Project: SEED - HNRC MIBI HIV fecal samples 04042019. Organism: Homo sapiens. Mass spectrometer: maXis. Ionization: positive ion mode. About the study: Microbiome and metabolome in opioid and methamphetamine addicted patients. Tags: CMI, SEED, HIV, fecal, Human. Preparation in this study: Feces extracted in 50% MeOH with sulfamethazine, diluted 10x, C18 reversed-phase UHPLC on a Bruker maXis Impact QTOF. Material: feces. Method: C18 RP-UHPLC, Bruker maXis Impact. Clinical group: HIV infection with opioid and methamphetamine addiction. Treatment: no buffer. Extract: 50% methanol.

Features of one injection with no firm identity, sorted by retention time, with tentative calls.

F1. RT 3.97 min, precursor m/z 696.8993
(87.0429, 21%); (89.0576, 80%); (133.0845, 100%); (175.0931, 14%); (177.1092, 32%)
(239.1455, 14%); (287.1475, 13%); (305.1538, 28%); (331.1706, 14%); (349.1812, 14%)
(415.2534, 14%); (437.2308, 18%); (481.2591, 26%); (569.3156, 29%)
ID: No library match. Formula: undetermined. By mass alone: 89.0576 C4H9O2+, 87.0429 C4H7O2+. Often a marker: 89.0576 (polyethylene glycol unit); isomers are possible.

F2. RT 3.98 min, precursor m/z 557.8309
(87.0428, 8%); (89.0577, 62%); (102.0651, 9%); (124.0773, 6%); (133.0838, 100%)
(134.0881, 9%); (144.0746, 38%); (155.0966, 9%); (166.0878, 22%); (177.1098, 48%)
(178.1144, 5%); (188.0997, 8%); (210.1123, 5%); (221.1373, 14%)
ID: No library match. Formula: undetermined. By mass alone: 89.0577 C4H9O2+, 87.0428 C4H7O2+. Often a marker: 89.0577 (polyethylene glycol unit); isomers are possible.

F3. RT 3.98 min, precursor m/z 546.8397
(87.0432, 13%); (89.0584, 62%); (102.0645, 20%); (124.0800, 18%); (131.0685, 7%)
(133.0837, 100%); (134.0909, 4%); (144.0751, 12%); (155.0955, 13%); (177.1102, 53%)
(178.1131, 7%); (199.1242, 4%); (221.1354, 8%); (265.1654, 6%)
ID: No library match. Formula: undetermined. By mass alone: 89.0584 C4H9O2+, 87.0432 C4H7O2+. Often a marker: 89.0584 (polyethylene glycol unit); isomers are possible.

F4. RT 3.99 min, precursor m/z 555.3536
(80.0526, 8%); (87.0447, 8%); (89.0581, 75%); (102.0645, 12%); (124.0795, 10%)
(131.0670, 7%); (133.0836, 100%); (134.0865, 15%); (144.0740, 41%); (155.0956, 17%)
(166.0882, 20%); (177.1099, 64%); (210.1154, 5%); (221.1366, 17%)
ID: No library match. Formula: undetermined. By mass alone: 89.0581 C4H9O2+, 87.0447 C4H7O2+. Often a marker: 89.0581 (polyethylene glycol unit); isomers are possible.

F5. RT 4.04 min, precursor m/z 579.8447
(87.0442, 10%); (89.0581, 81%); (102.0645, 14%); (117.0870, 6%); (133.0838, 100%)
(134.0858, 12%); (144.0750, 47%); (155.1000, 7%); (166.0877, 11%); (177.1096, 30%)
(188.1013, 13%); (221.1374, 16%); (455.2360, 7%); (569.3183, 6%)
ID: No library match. Formula: undetermined. By mass alone: 89.0581 C4H9O2+, 87.0442 C4H7O2+. Often a marker: 89.0581 (polyethylene glycol unit); isomers are possible.

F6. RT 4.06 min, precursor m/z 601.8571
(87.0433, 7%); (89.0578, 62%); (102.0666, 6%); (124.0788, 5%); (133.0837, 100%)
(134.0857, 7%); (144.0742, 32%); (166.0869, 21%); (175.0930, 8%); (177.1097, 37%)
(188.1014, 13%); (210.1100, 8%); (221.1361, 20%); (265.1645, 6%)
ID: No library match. Formula: undetermined. By mass alone: 89.0578 C4H9O2+, 87.0433 C4H7O2+. Often a marker: 89.0578 (polyethylene glycol unit); isomers are possible.

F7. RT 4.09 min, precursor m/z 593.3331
(271.1427, 1%); (285.1584, 2%); (325.1534, 1%); (343.1641, 88%); (344.1710, 100%) C22H22N3O+
(345.1747, 20%); (346.1776, 2%); (466.2333, 3%); (467.2391, 3%); (468.2483, 18%)
(469.2547, 14%) C28H37O6+; (470.2590, 4%); (591.3174, 10%); (593.3329, 28%) precursor
ID: Ion C33H45N4O6+, likely [M+H]+ of C33H44N4O6; structure open. Likely class: Tetrapyrroles and derivatives. Confidence 0.88.
Chance of each structure for C33H44N4O6 [M+H]+: CCC1=C(C)C(=O)NC1CC1=NC(=Cc2[nH]c(CC3NC(=O)C(CC)C3C)c(C)c2CCC(=O)O)C(CCC(=O)O)=C1C (in silico): 12%; CCC=C(C)C(Cc1[nH]c(C=C2N=C(CC3NC(=O)C(C)=C3CC)C(C)=C2CCC(=O)O)c(CCC(=O)O)c1C)NC=O: 4%; something else: 84%

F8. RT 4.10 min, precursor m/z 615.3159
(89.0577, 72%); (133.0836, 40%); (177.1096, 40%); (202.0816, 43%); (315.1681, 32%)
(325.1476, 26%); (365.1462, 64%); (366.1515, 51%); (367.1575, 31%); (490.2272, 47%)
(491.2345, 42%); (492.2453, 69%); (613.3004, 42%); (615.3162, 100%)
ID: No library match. Formula: undetermined. By mass alone: 89.0577 C4H9O2+. Often a marker: 89.0577 (polyethylene glycol unit); isomers are possible.

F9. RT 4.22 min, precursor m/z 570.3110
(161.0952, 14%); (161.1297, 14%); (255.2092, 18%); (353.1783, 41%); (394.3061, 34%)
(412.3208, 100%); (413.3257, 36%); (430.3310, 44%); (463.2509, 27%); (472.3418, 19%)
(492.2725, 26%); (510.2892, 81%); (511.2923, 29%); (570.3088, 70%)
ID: Ion C29H48NO8S+, likely [M+H]+ of C29H47NO8S; structure open.

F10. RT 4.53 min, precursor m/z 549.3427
(227.1529, 3%); (299.1736, 93%); (300.1811, 100%); (301.1840, 22%); (302.1876, 2%)
(422.2413, 3%); (423.2504, 3%); (424.2570, 11%); (425.2656, 19%) C27H37O4+; (426.2703, 7%)
(427.2745, 1%); (547.3262, 8%); (549.3428, 26%) precursor
ID: Ion C32H45N4O4+, likely [M+H]+ of C32H44N4O4; structure open. This scan alone may not settle the call. Confidence 0.89.

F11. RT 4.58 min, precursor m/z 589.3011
(299.1373, 30%); (300.1411, 6%); (346.1889, 5%) C22H24N3O+; (348.2053, 14%); (392.1966, 9%) C28H26NO+
(405.1996, 4%); (406.2127, 15%) C29H28NO+; (421.2370, 11%); (447.2157, 5%); (464.2179, 61%) C31H30NO3+
(465.2242, 52%) C28H33O6+; (466.2329, 100%); (467.2375, 21%); (589.3005, 23%) precursor
ID: Ion C33H41N4O6+, likely [M+H]+ of C33H40N4O6; structure open. Confidence 0.86.
Chance of each structure for C33H40N4O6 [M+H]+: CC=C1C(=CC2=NC(=Cc3[nH]c(CC4NC(=O)C(CC)=C4C)c(C)c3CCC(=O)O)C(CCC(=O)O)=C2C)NC(=O)C1C (in silico): 13%; something else: 87%

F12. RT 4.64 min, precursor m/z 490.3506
(121.0629, 6%) C8H9O+; (161.1294, 14%) C12H17+; (165.0871, 6%); (255.2105, 18%) C19H27+; (273.2197, 38%) C19H29O+
(274.2244, 9%); (383.2953, 27%); (384.2964, 6%); (412.3201, 31%) C27H42NO2+ loss of C2H6O3; (413.3214, 6%)
(430.3313, 100%); (431.3318, 22%); (472.3386, 17%) C29H46NO4+ loss of H2O; (490.3523, 43%) precursor
ID: Ion C29H48NO5+, likely [M+H]+ of C29H47NO5; structure open. Likely class: Steroids and steroid derivatives. Confidence 0.91.
Chance of each structure for C29H47NO5 [M+H]+: CC(=O)OC1CC(CO)CNC12OC1CC3C4CCC5CC(O)CCC5(C)C4CCC3(C)C1C2C (in silico): 17%; something else: 83%

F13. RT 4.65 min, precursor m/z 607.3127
(166.0851, 28%) C9H12NO2+; (291.1686, 5%); (299.1345, 6%); (301.1536, 100%); (302.1574, 21%)
(348.2038, 7%) C22H26N3O+; (407.2138, 5%); (447.2105, 5%); (464.2132, 25%); (465.2196, 36%) C28H33O6+
(466.2247, 6%); (480.2137, 5%) C31H30NO4+; (589.3043, 26%); (590.2973, 5%)
ID: Ion C33H43N4O7+, likely [M+H]+ of C33H42N4O7; structure open. Likely class: Tetrapyrroles and derivatives. Confidence 0.78.

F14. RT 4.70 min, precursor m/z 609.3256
(128.9504, 6%); (148.0741, 32%) C9H10NO+; (149.0759, 7%); (150.0878, 7%); (166.0842, 100%) C9H12NO2+
(167.0860, 7%); (168.0992, 20%) C9H14NO2+; (273.1593, 15%); (274.1602, 7%); (275.1727, 9%) C16H23N2O2+
(291.1667, 31%) C16H23N2O3+; (293.1827, 11%) C16H25N2O3+; (469.1915, 6%); (482.2245, 6%)
ID: Ion C33H45N4O7+, likely [M+H]+ of C33H44N4O7; structure open. Confidence 0.86.
Chance of each structure for C33H44N4O7 [M+H]+: CCC1=C(C)C(Cc2[nH]c(Cc3[nH]c(CC4NC(=O)C(C)=C4CCO)c(C)c3CCC(=O)O)c(CCC(=O)O)c2C)NC1=O: 10%; something else: 90%

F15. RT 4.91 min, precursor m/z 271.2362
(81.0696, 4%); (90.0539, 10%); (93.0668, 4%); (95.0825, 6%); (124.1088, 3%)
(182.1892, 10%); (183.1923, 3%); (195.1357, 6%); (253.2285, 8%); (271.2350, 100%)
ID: Best ion formula, uncertain: C15H31N2O2+. This scan alone may not settle the call.

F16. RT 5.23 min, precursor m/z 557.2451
(250.0990, 30%) C17H13FN+; (251.1006, 8%); (276.0846, 7%) C14H14NO5+; (276.1181, 28%) C15H18NO4+; (292.1488, 31%)
(318.1254, 8%); (318.1639, 12%); (380.1656, 42%); (381.1689, 9%); (422.2122, 100%)
(423.2127, 24%); (424.2183, 9%); (448.1889, 34%); (449.1917, 17%)
ID: [M+H]+ of C33H33FN2O5; a weak lead is O-Hydroxyatorvastatin lactone, CC(C)c1c(C(=O)Nc2ccccc2O)c(-c2ccccc2)c(-c2ccc(F)cc2)n1CCC1CC(O)CC(=O)O1 or something close to it. Confidence 0.50.
Chance of each structure for C33H33FN2O5 [M+H]+: O-Hydroxyatorvastatin lactone, CC(C)c1c(C(=O)Nc2ccccc2O)c(-c2ccccc2)c(-c2ccc(F)cc2)n1CCC1CC(O)CC(=O)O1: 17%; P-Hydroxyatorvastatin lactone, CC(C)c1c(C(=O)Nc2ccc(O)cc2)c(-c2ccccc2)c(-c2ccc(F)cc2)n1CCC1CC(O)CC(=O)O1: 9%; something else: 74%

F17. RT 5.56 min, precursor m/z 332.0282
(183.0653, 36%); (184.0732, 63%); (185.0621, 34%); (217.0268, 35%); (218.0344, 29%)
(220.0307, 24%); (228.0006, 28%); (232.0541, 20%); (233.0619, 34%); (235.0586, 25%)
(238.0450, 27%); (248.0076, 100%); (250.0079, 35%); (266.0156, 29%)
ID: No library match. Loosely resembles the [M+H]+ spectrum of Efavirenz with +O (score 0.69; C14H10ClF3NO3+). Formula: undetermined.

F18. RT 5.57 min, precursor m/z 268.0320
(99.9857, 14%); (154.0634, 17%); (183.0665, 49%); (185.0615, 67%); (213.0564, 36%)
(217.0260, 40%); (218.0338, 31%) C12H9ClNO+ loss of CF2; (220.0318, 44%); (222.0273, 15%); (232.0554, 15%) C13H8F2NO+ loss of HCl
(233.0630, 49%); (248.0249, 100%) C13H8ClFNO+ loss of HF; (250.0224, 46%) C13H7ClF2N+ loss of H2O; (268.0300, 32%) precursor
ID: Best ion formula, uncertain: C13H9ClF2NO+. Confidence 0.90.

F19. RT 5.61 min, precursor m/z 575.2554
(250.1007, 25%) C17H13FN+; (251.1043, 7%); (276.1167, 9%) C19H15FN+; (292.1483, 25%); (293.1497, 6%)
(318.1634, 4%); (362.1541, 7%); (380.1636, 17%); (422.2122, 14%); (440.2221, 100%)
(441.2258, 32%); (442.2263, 5%); (466.2004, 26%); (467.2039, 9%)
ID: [M+H]+ of C33H35FN2O6; best candidate, uncertain: ortho-Hydroxyatorvastatin, CC(C)c1c(C(=O)Nc2ccccc2O)c(-c2ccccc2)c(-c2ccc(F)cc2)n1CCC(O)CC(O)CC(=O)O. Confidence 0.57.
Chance of each structure for C33H35FN2O6 [M+H]+: ortho-Hydroxyatorvastatin, CC(C)c1c(C(=O)Nc2ccccc2O)c(-c2ccccc2)c(-c2ccc(F)cc2)n1CCC(O)CC(O)CC(=O)O: 57%; para-Hydroxyatorvastatin, CC(C)c1c(C(=O)Nc2ccc(O)cc2)c(-c2ccccc2)c(-c2ccc(F)cc2)n1CCC(O)CC(O)CC(=O)O: 33%; CC(C)c1c(C(=O)Nc2cccc(O)c2)c(-c2ccccc2)c(-c2ccc(F)cc2)n1CCC(O)CC(O)CC(=O)O: 6%; something else: 4%

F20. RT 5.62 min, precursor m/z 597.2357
(462.2226, 3%); (488.1820, 22%); (489.1856, 8%); (535.2328, 4%) C32H33FN2NaO3+ loss of CH2O3; (536.2366, 2%)
(537.2159, 2%); (537.2353, 3%); (560.1986, 2%); (571.1925, 3%); (579.2233, 12%) C33H33FN2NaO5+ loss of H2O
(580.2379, 4%); (597.2353, 100%) precursor
ID: Likely ortho-Hydroxyatorvastatin, CC(C)c1c(C(=O)Nc2ccccc2O)c(-c2ccccc2)c(-c2ccc(F)cc2)n1CCC(O)CC(O)CC(=O)O (C33H35FN2O6, [M+Na]+). Confidence 0.75.
Chance of each structure for C33H35FN2O6 [M+Na]+: ortho-Hydroxyatorvastatin, CC(C)c1c(C(=O)Nc2ccccc2O)c(-c2ccccc2)c(-c2ccc(F)cc2)n1CCC(O)CC(O)CC(=O)O: 75%; something else: 25%

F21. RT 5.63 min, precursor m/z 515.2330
(238.1053, 9%) C12H16NO4+; (250.0202, 6%); (292.1469, 7%) C20H19FN+; (306.1297, 6%); (320.1424, 18%)
(338.1538, 71%) C21H21FNO2+; (339.1576, 16%); (346.1225, 7%) C22H17FNO2+; (380.2004, 100%); (381.2040, 21%)
(406.1801, 45%); (407.1859, 17%); (427.2190, 8%); (445.2229, 11%)
ID: Ion C31H32FN2O4+, likely [M+H]+ of C31H31FN2O4; structure open. Confidence 0.83.
Chance of each structure for C31H31FN2O4 [M+H]+: CC(C)c1c(C(=O)Nc2ccc(O)cc2)c(-c2ccccc2)c(-c2ccc(F)cc2)n1CCCCC(=O)O (in silico): 16%; something else: 84%

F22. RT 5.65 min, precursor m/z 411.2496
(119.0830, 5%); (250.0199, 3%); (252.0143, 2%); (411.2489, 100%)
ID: Composition C24H36NaO4+; not identified further. This scan alone may not settle the call.

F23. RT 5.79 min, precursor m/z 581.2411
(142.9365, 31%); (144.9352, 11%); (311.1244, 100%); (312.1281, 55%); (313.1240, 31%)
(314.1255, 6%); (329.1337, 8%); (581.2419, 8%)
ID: Ion C33H35FN2NaO5+, likely [M+Na]+ of C33H35FN2O5; structure open. This scan alone may not settle the call. Confidence 0.85.

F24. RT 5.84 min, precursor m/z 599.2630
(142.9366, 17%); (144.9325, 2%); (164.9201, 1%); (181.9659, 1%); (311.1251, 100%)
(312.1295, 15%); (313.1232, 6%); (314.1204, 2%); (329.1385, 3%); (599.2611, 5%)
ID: Best ion formula, uncertain: C34H37N4O6+. What was isolated is the M+2 isotope of that ion. Confidence 0.65.

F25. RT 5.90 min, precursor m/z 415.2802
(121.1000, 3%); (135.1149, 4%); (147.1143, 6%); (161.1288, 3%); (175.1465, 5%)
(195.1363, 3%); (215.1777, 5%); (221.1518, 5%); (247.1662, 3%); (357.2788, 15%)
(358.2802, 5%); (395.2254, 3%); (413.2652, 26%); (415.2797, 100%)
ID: Composition C24H40NaO4+; not identified further.

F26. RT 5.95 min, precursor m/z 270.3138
(102.1251, 4%) C6H16N+; (167.0717, 1%); (168.0795, 2%); (184.2031, 3%) C12H26N+ loss of C6H14; (186.2197, 31%) C12H28N+ loss of C6H12
(187.2223, 4%); (188.0260, 1%); (202.0386, 1%); (203.0462, 2%); (222.0480, 1%)
(232.0272, 1%); (237.0137, 1%); (237.0745, 1%); (270.3135, 100%) precursor
ID: Composition C18H40N+; not identified further. This scan alone may not settle the call. Confidence 0.96.

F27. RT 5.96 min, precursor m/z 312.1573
(103.0524, 7%) C8H7+; (112.0724, 8%); (131.0467, 18%) C9H7O+; (141.0683, 81%) C11H9+; (168.0792, 12%) C12H10N+
(169.0623, 100%) C12H9O+; (170.0663, 13%); (197.0578, 27%) C13H9O2+; (199.0729, 22%) C13H11O2+; (224.0065, 7%)
(227.0681, 57%) C14H11O3+ loss of C5H11N; (228.0703, 9%); (232.0137, 6%); (244.0106, 6%)
ID: [M+H]+ of C19H21NO3; best candidate, uncertain: Piperettine, O=C(C=CC=CC=Cc1ccc2c(c1)OCO2)N1CCCCC1. Confidence 0.70.
Chance of each structure for C19H21NO3 [M+H]+: Piperettine, O=C(C=CC=CC=Cc1ccc2c(c1)OCO2)N1CCCCC1: 70%; something else: 30%

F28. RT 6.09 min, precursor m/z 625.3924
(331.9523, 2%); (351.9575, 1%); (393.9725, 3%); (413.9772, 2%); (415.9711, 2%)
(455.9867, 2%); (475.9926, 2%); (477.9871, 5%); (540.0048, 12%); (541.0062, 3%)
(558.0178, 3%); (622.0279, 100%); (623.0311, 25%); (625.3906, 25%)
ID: Best ion formula, uncertain: C34H57O10+. This spectrum alone may not be enough to confirm it. Some main peaks are unassigned, so the spectrum may be mixed.

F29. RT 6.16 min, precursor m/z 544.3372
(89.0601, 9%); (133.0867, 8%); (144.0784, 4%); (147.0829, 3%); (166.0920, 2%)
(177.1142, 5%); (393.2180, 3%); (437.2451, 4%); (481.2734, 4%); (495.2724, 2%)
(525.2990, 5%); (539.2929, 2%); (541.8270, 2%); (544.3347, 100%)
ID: Best ion formula, uncertain: C30H51KNO5+. This ion alone may not settle the call.
